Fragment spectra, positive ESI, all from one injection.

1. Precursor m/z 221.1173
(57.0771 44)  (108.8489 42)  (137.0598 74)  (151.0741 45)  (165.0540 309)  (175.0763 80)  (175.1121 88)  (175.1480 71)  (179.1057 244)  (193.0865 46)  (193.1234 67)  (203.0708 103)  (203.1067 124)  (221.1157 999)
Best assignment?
Likely formula C13H16O3 ([M+H]+, ion C13H17O3+). This scan alone may not settle the call. Estimated probability 0.71. Elutes at 0.3 min.
Fragment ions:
221.1157 = C13H17O3+ precursor
203.1067 = C13H15O2+
179.1057 = C11H15O2+
165.0540 = C9H9O3+
151.0741 = C9H11O2+
137.0598 = C8H9O2+

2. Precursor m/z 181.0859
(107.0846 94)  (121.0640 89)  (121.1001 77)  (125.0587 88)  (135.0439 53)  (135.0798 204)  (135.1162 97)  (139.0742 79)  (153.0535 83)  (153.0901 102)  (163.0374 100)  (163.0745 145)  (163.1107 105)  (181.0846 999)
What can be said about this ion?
Likely formula C10H12O3 ([M+H]+, ion C10H13O3+). Estimated probability 0.83. Elutes at 0.4 min.
Fragment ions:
181.0846 = C10H13O3+ precursor
163.0745 = C10H11O2+
153.0901 = C9H13O2+
153.0535 = C8H9O3+
139.0742 = C8H11O2+
135.0798 = C9H11O+
135.0439 = C8H7O2+
125.0587 = C7H9O2+
121.0640 = C8H9O+
107.0846 = C8H11+

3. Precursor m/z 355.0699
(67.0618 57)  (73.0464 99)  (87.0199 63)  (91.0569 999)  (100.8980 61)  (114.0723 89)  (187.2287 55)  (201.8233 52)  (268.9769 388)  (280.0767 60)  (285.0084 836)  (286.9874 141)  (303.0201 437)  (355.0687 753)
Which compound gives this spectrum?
Likely siloxane background ion. This scan alone may not settle the call. Estimated probability 0.93. Elutes at 0.2 min.

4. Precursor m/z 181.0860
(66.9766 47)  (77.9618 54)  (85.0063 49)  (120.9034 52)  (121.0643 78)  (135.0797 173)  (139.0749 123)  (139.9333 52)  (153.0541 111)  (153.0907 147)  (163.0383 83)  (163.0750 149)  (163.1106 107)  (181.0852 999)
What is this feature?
Likely formula C10H12O3 ([M+H]+, ion C10H13O3+). Estimated probability 0.77. Elutes at 0.1 min.
Fragment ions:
181.0852 = C10H13O3+ precursor
163.0750 = C10H11O2+
153.0907 = C9H13O2+
153.0541 = C8H9O3+
139.0749 = C8H11O2+
135.0797 = C9H11O+
121.0643 = C8H9O+
Chance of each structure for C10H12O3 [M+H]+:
Anisyl acetate, COc1ccc(COC(C)=O)cc1, p=0.22
COc1ccc(CCC(=O)O)cc1, p=0.03
not listed, p=0.75

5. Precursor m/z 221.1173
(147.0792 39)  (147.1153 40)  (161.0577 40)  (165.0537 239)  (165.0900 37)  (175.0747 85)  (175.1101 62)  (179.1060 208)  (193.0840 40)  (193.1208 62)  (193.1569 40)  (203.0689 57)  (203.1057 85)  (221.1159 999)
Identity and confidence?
Likely formula C13H16O3 ([M+H]+, ion C13H17O3+). Estimated probability 0.76. Elutes at 0.1 min.
Fragment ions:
221.1159 = C13H17O3+ precursor
203.1057 = C13H15O2+
193.1208 = C12H17O2+
179.1060 = C11H15O2+
175.1101 = C12H15O+
175.0747 = C11H11O2+
165.0900 = C10H13O2+
165.0537 = C9H9O3+
147.1153 = C11H15+
147.0792 = C10H11O+

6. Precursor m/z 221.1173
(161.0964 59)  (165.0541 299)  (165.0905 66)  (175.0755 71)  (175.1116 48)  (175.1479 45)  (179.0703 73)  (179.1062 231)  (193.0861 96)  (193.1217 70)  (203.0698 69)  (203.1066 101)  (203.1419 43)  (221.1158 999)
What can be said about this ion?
Likely formula C13H16O3 ([M+H]+, ion C13H17O3+). Estimated probability 0.76. Elutes at 0.5 min.
Fragment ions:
221.1158 = C13H17O3+ precursor
203.1066 = C13H15O2+
193.1217 = C12H17O2+
193.0861 = C11H13O3+
179.1062 = C11H15O2+
179.0703 = C10H11O3+
175.1116 = C12H15O+
175.0755 = C11H11O2+
165.0905 = C10H13O2+
165.0541 = C9H9O3+
161.0964 = C11H13O+

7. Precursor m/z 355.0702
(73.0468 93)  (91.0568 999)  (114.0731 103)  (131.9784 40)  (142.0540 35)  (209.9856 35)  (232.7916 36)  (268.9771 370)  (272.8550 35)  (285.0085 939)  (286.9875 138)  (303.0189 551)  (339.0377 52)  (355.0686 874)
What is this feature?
Likely siloxane background ion. This scan alone may not settle the call. Estimated probability 0.93. Elutes at 0.1 min.

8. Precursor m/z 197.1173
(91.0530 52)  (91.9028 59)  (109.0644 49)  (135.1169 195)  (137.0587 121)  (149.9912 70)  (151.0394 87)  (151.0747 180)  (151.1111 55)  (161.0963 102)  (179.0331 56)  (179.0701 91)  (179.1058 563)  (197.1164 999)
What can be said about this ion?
[M+H]+ of C11H16O3; probably Loliolide, CC1(C)CC(O)CC2(C)OC(=O)C=C12 or a near isomer. Estimated probability 0.77. Elutes at 0.4 min.
Fragment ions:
197.1164 = C11H17O3+ precursor
179.1058 = C11H15O2+
161.0963 = C11H13O+
151.1111 = C10H15O+
151.0747 = C9H11O2+
137.0587 = C8H9O2+
135.1169 = C10H15+
109.0644 = C7H9O+
91.0530 = C7H7+
Chance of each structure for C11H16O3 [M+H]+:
Loliolide, CC1(C)CC(O)CC2(C)OC(=O)C=C12, p=0.43
not listed, p=0.57

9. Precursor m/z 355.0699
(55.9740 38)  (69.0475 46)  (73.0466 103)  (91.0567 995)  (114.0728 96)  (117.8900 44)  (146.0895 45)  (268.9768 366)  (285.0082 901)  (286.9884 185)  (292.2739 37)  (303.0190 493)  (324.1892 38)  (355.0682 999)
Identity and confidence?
Likely siloxane background ion. This scan alone may not settle the call. Estimated probability 0.93. Elutes at 0.4 min.

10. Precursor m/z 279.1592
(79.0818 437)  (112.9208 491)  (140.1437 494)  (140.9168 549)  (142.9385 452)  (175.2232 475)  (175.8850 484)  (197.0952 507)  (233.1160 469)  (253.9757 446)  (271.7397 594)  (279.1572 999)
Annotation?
Ion formula probably C16H23O4+. This scan alone may not settle the call. Elutes at 0.3 min.

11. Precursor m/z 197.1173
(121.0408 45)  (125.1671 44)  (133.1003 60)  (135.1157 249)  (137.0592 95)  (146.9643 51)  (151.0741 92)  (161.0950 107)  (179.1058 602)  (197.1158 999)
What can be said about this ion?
[M+H]+ of C11H16O3; probably Loliolide, CC1(C)CC(O)CC2(C)OC(=O)C=C12 or a near isomer. Likely class: Benzofurans. Estimated probability 0.80. Elutes at 0.4 min.
Fragment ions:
197.1158 = C11H17O3+ precursor
179.1058 = C11H15O2+
161.0950 = C11H13O+
151.0741 = C9H11O2+
137.0592 = C8H9O2+
135.1157 = C10H15+
133.1003 = C10H13+
Chance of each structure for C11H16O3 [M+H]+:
Loliolide, CC1(C)CC(O)CC2(C)OC(=O)C=C12, p=0.42
not listed, p=0.58

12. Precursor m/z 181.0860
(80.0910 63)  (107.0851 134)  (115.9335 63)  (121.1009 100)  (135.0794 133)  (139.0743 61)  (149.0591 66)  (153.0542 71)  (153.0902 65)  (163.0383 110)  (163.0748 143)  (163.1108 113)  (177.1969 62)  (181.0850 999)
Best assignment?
Likely formula C10H12O3 ([M+H]+, ion C10H13O3+). Estimated probability 0.88. Elutes at 0.2 min.
Fragment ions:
181.0850 = C10H13O3+ precursor
163.0748 = C10H11O2+
153.0902 = C9H13O2+
153.0542 = C8H9O3+
149.0591 = C9H9O2+
139.0743 = C8H11O2+
135.0794 = C9H11O+
107.0851 = C8H11+

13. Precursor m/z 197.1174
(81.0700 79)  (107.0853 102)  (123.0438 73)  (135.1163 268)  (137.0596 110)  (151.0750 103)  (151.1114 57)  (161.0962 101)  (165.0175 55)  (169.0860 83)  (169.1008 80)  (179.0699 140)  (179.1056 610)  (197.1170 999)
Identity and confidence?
[M+H]+ of C11H16O3; probably Loliolide, CC1(C)CC(O)CC2(C)OC(=O)C=C12 or a near isomer. Estimated probability 0.78. Elutes at 0.1 min.
Fragment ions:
197.1170 = C11H17O3+ precursor
179.1056 = C11H15O2+
169.0860 = C9H13O3+
161.0962 = C11H13O+
151.1114 = C10H15O+
151.0750 = C9H11O2+
137.0596 = C8H9O2+
135.1163 = C10H15+
123.0438 = C7H7O2+
107.0853 = C8H11+
81.0700 = C6H9+
Chance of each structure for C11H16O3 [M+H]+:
Loliolide, CC1(C)CC(O)CC2(C)OC(=O)C=C12, p=0.44
not listed, p=0.56

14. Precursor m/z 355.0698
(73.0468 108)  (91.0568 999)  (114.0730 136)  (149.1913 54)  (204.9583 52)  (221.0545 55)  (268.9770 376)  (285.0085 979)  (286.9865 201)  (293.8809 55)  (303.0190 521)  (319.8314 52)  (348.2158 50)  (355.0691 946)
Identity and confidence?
Likely siloxane background ion. This scan alone may not settle the call. Estimated probability 0.93. Elutes at 0.3 min.

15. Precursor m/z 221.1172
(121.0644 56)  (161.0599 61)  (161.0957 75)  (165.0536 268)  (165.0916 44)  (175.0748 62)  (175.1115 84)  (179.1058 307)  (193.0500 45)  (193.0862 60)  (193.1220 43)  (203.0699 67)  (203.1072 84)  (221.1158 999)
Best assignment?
Likely formula C13H16O3 ([M+H]+, ion C13H17O3+). Estimated probability 0.77. Elutes at 0.5 min.
Fragment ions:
221.1158 = C13H17O3+ precursor
193.1220 = C12H17O2+
179.1058 = C11H15O2+
175.1115 = C12H15O+
175.0748 = C11H11O2+
165.0536 = C9H9O3+
161.0957 = C11H13O+
161.0599 = C10H9O2+
121.0644 = C8H9O+

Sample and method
Source given for the study: environmental samples
Instrument: LTQ Orbitrap Elite
Material: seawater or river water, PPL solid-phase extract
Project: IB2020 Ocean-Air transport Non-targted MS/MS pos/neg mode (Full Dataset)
